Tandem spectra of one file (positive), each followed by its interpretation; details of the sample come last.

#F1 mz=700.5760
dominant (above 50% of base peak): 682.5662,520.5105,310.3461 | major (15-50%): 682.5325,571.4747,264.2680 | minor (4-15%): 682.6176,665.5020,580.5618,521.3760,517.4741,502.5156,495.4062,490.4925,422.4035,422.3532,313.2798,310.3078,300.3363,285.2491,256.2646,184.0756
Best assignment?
Precursor loses H2O to 682.5662, C6H12O6 to 520.5105. C40H78NO8+; most likely C40H77NO8 as [M+H]+. No structure assigned. Class: Sphingolipids. (p = 0.84). Observed at 5.1 min.

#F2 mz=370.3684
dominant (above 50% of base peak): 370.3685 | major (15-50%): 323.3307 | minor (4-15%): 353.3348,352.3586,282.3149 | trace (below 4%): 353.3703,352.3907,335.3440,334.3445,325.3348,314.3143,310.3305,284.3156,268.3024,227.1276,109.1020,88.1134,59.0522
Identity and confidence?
Precursor loses H2O to 352.3586. Tentative composition C23H48NO2+. This scan alone may not settle the call. (p = 0.74). Observed at 5.1 min.

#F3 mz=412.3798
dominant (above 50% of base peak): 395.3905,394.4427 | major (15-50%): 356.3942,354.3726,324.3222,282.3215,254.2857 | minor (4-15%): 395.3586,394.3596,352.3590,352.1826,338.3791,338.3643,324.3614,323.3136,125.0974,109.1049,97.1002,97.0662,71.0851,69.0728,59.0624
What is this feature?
Precursor loses C2H4O2 to 352.3590. Fragments with one fitting formula: 125.0974 C8H13O+, 97.1002 C7H13+, 71.0851 C5H11+. Observed at 5.1 min.

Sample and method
Organism or sample type: Mus musculus
Study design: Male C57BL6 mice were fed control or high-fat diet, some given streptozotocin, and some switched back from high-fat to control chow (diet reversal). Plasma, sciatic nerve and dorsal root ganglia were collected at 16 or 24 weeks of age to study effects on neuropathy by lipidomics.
Sample metadata: time: 24 weeks of age; material: dorsal root ganglia; treatment: control diet; strain: C57BL/6
Data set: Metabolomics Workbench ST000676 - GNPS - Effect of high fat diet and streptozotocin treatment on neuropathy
